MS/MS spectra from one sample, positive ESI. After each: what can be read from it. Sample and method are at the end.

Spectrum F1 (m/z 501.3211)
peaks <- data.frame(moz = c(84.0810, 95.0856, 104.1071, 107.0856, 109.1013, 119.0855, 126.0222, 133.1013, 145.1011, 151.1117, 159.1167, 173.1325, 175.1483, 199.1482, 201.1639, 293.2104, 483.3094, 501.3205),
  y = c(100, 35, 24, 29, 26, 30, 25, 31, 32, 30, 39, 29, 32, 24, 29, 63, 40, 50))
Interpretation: Losses from the precursor: H2O to 483.3094. Small ions: 173.1325 C13H17+, 159.1167 C12H15+, 145.1011 C11H13+, 133.1013 C10H13+, 119.0855 C9H11+, 109.1013 C8H13+, 107.0856 C8H11+, 104.1071 C5H14NO+, 95.0856 C7H11+, 84.0810 C5H10N+. Possible markers: 104.1071 (choline), 84.0810 (lysine or pipecolate immonium). Tentative formulas, best first: C31H41N4O2+ 0.13. Retention 3.6 min.

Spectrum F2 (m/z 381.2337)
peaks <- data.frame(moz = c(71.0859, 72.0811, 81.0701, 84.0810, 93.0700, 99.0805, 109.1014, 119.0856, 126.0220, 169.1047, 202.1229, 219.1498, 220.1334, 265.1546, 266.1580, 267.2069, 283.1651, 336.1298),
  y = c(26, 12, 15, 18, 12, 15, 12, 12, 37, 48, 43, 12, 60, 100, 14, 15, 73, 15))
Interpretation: Small ions: 119.0856 C9H11+, 109.1014 C8H13+, 93.0700 C7H9+, 84.0810 C5H10N+, 81.0701 C6H9+, 72.0811 C4H10N+, 71.0859 C5H11+. Possible markers: 84.0810 (lysine or pipecolate immonium). Retention 3.6 min.

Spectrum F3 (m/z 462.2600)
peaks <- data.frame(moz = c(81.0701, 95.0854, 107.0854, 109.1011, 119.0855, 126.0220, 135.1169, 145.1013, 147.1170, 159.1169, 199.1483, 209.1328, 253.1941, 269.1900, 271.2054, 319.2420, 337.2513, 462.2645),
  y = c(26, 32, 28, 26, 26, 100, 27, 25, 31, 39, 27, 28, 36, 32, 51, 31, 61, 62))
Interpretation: Small ions: 159.1169 C12H15+, 147.1170 C11H15+, 145.1013 C11H13+, 135.1169 C10H15+, 119.0855 C9H11+, 109.1011 C8H13+, 107.0854 C8H11+, 95.0854 C7H11+, 81.0701 C6H9+. Tentative formulas, best first: C22H41NO7P+ 0.20; C24H36N3O6+ 0.11. Retention 3.6 min.

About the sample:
Source: Mus musculus
Mass spectrometer: Q Exactive
Preparation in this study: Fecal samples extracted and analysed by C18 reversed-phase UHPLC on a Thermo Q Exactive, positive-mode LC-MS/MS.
Treatment: control (no sleep disruption)
Latitude and longitude as deposited: 42.06 N, 87.67 W
Method: C18 RP UHPLC, Q Exactive, positive mode
Material: feces
Medium: regular chow diet
Time: day 4 of sleep disruption
Strain: C57BL/6N
Title: ONR MouseStudy
Keywords: Sleep Disruption
